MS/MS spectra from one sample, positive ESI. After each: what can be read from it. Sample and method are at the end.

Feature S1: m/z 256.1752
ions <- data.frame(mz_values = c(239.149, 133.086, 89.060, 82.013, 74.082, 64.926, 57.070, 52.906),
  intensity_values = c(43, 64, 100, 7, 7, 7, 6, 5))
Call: Likely pentaethylene glycol, OCCOCCOCCOCCOCCO (C10H22O6, [M+NH4]+). (p = 0.89). Retention time: 5.3 min.
Structure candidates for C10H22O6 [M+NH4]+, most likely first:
pentaethylene glycol, OCCOCCOCCOCCOCCO: 0.89
something else: 0.11
Fragment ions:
239.149 = C10H23O6+ (NH3 lost)
133.086 = C6H13O3+ from *CCOCCOCCO
89.060 = C4H9O2+ from *CCOCCO
57.070 = C4H9+

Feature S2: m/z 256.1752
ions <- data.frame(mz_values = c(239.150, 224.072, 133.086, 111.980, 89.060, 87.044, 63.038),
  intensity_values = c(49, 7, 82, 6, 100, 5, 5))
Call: Likely pentaethylene glycol, OCCOCCOCCOCCOCCO (C10H22O6, [M+NH4]+). Class: Organooxygen compounds. (p = 0.90). Retention time: 5.5 min.
Structure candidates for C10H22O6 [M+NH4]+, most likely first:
pentaethylene glycol, OCCOCCOCCOCCOCCO: 0.90
something else: 0.10
Fragment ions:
239.150 = C10H23O6+ (NH3 lost)
133.086 = C6H13O3+ from *CCOCCOCCO
89.060 = C4H9O2+ from *CCOCCO
87.044 = C4H7O2+

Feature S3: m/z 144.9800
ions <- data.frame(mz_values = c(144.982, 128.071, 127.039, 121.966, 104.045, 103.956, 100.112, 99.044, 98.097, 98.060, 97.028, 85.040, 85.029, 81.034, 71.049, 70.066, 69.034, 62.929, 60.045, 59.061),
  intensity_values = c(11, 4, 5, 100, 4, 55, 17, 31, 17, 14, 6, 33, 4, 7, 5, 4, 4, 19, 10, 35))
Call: Reads as inorganic or metal-containing ion. A better scan would help confirm this. (p = 0.78). Retention time: 5.5 min.

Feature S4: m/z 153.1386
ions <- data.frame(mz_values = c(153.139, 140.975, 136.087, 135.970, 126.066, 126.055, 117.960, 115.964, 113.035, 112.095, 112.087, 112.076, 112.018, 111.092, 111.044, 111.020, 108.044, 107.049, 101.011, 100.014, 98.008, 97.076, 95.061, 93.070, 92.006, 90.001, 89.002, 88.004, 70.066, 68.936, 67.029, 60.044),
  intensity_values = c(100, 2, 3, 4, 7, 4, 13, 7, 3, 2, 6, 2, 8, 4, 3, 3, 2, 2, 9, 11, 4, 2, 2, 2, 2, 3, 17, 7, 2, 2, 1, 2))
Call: Tentative composition C9H17N2+. This ion alone may not settle the call. Retention time: 5.6 min.

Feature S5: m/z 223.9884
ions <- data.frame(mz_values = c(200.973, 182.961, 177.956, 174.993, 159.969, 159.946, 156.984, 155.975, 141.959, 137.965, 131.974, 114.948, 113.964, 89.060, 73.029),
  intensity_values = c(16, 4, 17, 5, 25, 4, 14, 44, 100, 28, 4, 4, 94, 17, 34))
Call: Reads as inorganic or metal-containing ion. (p = 0.80). Retention time: 5.4 min.

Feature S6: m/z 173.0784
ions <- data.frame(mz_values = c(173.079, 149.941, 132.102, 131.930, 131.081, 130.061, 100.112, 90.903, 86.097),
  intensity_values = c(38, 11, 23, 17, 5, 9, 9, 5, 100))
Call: No confident formula. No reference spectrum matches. Retention time: 5.4 min.

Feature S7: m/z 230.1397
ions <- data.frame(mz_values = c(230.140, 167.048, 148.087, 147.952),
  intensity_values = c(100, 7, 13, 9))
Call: Composition C12H16N5+; not identified further. A better scan would help confirm this. Retention time: 5.5 min.

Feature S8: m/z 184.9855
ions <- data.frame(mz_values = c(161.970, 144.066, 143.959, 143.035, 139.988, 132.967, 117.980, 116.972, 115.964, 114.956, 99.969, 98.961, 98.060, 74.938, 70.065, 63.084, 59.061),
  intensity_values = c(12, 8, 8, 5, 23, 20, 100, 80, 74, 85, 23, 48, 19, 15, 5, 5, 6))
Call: Reads as inorganic or metal-containing ion. (p = 0.80). Retention time: 5.6 min.

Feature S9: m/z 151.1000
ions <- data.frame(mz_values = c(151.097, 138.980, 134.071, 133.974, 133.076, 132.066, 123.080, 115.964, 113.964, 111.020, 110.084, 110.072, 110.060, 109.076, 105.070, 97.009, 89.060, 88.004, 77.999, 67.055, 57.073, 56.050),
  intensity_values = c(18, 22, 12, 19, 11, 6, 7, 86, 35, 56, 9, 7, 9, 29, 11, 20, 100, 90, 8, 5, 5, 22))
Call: Small ions: 110.060 C6H8NO+, 105.070 C8H9+, 56.050 C3H6N+. No confident formula. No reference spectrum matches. Retention time: 5.4 min.

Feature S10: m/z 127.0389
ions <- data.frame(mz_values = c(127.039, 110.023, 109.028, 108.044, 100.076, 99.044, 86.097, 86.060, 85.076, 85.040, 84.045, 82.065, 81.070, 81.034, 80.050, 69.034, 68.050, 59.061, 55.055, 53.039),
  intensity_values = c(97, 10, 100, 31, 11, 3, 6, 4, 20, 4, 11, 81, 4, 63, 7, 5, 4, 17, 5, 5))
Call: Composition C6H7O3+; not identified further. Retention time: 5.2 min.

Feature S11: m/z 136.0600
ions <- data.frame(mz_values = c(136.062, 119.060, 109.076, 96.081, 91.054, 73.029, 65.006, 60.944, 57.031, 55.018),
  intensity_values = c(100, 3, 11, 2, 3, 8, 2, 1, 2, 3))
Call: Tentative composition C4H10NO4+. A better scan would help confirm this. Retention time: 5.6 min.

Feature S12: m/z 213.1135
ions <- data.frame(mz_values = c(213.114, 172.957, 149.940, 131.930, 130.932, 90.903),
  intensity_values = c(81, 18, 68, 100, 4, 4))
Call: Reads as inorganic or metal-containing ion. (p = 0.80). Retention time: 5.3 min.

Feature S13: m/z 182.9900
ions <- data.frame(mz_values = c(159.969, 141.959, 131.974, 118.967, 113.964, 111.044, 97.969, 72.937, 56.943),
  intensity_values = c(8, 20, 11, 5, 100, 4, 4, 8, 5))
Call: Reads as inorganic or metal-containing ion. (p = 0.80). Retention time: 5.1 min.

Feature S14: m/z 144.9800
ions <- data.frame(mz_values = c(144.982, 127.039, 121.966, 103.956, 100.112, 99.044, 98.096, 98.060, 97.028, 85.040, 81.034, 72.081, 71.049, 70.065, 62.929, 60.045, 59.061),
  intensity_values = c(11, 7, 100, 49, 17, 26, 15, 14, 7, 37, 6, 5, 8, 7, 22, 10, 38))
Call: Reads as inorganic or metal-containing ion. A better scan would help confirm this. (p = 0.78). Retention time: 5.3 min.

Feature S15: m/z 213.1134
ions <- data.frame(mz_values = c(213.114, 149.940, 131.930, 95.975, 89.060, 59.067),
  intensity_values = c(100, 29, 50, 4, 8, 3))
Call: Reads as inorganic or metal-containing ion. A better scan would help confirm this. (p = 0.78). Retention time: 5.5 min.

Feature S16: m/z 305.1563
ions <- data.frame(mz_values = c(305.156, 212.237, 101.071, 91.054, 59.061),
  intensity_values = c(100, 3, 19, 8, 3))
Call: Composition C12H26NaO7+; not identified further. This ion alone may not settle the call. Retention time: 5.6 min.

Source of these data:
Source given for the study: environmental samples
MS platform: Q Exactive
Preparation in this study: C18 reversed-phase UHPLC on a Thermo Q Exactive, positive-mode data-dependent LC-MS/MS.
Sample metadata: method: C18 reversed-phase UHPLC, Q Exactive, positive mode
Title: EMP 500 Metabolomics
